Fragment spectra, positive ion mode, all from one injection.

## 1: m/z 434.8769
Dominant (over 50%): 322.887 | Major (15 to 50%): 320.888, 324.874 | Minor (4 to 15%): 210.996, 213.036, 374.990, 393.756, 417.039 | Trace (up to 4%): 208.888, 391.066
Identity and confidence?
Likely inorganic or metal-containing ion. Retention time: 77 s.

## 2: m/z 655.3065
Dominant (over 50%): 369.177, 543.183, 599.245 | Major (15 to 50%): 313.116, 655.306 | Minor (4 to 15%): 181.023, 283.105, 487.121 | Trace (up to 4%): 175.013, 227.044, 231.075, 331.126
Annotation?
Losses from the precursor: C4H8 to 599.245. Tentative formulas, best first: C31H47N2O13+ (score 0.09, explains 92%). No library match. Retention time: 181 s.

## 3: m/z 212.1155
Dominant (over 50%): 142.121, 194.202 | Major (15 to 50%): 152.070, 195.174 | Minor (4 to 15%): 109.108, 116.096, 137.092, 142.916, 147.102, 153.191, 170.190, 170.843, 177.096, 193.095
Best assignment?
Fragments with one fitting formula: 147.102 C7H15O3+. Formula: undetermined. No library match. Retention time: 268 s.

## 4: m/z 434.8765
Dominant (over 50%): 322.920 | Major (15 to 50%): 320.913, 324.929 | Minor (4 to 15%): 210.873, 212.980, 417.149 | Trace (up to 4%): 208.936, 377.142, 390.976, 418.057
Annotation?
Likely inorganic or metal-containing ion. This scan alone may not settle the call. Retention time: 369 s.

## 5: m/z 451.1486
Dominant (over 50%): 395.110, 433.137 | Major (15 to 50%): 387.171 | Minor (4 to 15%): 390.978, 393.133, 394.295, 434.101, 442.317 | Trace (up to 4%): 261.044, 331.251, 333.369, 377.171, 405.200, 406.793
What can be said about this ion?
Losses from the precursor: H2O to 433.137. Tentative formulas, best first: C16H27N4O9S+ (score 0.11, explains 49%). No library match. Retention time: 400 s.

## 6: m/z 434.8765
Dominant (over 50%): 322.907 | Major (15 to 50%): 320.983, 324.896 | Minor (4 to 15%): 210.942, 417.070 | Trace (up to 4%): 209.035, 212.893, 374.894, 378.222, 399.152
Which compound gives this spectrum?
Likely inorganic or metal-containing ion. This scan alone may not settle the call. Retention time: 433 s.

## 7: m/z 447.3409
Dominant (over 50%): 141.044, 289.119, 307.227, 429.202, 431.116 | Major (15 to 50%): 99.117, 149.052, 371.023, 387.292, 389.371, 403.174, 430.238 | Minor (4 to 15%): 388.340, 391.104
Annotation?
Fragments with one fitting formula: 99.117 C7H15+. Formula: undetermined. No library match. Retention time: 483 s.

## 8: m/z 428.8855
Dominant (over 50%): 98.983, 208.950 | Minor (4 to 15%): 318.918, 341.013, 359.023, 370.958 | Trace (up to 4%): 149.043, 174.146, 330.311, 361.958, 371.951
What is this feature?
Likely inorganic or metal-containing ion. Retention time: 561 s.

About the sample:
Organism or sample type: Homo sapiens
Acquired on: LTQ Orbitrap Velos
Preparation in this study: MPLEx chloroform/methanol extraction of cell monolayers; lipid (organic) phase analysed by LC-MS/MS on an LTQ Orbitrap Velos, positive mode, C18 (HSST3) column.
Sample: treatment: mock infection; material: cultured lung cells, lipid extract; time: 24 h; method: lipidomics LC-MS/MS, positive mode, C18 column, LTQ Orbitrap Velos; strain: Calu-3; extract: MPLEx chloroform/methanol, organic phase (lipids)
Title: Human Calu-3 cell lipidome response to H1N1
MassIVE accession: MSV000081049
